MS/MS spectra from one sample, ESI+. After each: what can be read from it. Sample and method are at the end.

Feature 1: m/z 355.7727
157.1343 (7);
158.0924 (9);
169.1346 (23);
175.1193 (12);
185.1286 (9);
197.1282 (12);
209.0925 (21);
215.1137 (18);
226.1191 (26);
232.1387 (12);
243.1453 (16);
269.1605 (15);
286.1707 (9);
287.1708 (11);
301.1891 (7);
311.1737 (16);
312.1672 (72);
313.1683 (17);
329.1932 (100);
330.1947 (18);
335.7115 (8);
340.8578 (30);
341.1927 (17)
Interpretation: No formula scored well. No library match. Eluted at 205 s.

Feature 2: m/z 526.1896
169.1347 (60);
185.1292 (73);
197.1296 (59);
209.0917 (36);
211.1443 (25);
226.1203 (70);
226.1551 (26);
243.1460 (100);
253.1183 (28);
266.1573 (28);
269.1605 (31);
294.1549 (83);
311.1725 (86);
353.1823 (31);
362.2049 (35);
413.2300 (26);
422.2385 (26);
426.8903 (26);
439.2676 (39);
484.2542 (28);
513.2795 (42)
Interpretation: By mass alone: 169.1347 C9H17N2O+. Candidate ion formulas, none certain: C24H33KN5O4S+ (score 0.45, explains 83%). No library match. Eluted at 292 s.

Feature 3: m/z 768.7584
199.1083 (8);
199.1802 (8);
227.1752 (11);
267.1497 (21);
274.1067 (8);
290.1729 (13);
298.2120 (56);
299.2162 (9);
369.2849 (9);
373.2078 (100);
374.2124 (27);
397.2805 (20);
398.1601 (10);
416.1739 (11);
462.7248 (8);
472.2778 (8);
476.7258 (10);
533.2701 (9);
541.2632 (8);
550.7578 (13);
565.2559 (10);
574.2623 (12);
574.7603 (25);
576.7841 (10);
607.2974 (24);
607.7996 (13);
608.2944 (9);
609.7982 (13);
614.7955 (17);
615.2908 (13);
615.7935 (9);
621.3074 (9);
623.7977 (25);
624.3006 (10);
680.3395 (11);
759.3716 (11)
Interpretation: Tentative composition C52H98NO2+. Some main peaks are unassigned, so the spectrum may be mixed. Eluted at 310 s.

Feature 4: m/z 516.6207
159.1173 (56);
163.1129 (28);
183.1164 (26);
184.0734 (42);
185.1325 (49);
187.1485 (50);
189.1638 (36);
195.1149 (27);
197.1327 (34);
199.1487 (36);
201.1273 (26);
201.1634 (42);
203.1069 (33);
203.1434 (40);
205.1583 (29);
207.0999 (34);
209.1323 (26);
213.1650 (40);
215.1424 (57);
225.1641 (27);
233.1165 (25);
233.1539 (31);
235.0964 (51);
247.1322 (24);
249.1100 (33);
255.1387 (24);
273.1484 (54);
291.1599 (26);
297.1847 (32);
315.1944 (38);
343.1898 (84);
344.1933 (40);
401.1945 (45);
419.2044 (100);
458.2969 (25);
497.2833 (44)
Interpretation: By mass alone: 163.1129 C11H15O+, 159.1173 C12H15+. No formula scored well. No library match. Eluted at 680 s.

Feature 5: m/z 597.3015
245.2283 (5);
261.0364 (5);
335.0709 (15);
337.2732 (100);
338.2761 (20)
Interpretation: Probably LPI 18:2, C27H49O12P, as [M+H]+. Confidence 0.78. Eluted at 763 s.
Assigned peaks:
261.0364: C6H14O9P+
337.2732: C21H37O3+

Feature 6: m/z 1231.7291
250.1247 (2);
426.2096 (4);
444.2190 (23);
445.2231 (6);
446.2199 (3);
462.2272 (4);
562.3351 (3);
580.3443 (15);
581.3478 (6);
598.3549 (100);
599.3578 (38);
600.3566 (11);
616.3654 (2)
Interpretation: Tentative composition C70H107N2O12S2+. Another ion of the same compound would help confirm this. Some main peaks are unassigned, so the spectrum may be mixed. Eluted at 877 s.

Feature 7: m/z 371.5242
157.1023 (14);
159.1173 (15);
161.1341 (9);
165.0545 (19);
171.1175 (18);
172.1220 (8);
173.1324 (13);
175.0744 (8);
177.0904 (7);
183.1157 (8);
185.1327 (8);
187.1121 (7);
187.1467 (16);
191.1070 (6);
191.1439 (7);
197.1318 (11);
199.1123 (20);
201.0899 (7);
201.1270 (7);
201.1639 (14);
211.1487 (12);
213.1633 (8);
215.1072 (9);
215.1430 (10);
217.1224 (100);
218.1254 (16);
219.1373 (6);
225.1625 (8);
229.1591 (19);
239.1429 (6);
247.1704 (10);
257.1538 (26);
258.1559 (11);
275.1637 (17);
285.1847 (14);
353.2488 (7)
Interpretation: By mass alone: 171.1175 C13H15+, 159.1173 C12H15+, 157.1023 C12H13+. No formula scored well. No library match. Eluted at 932 s.

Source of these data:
Species: Sorangium cellulosum
Mass spectrometer: maXis 4G
Extract: culture extract
Medium: M medium
Strain: So ceGT47
Method: SPL-MS2
Dataset: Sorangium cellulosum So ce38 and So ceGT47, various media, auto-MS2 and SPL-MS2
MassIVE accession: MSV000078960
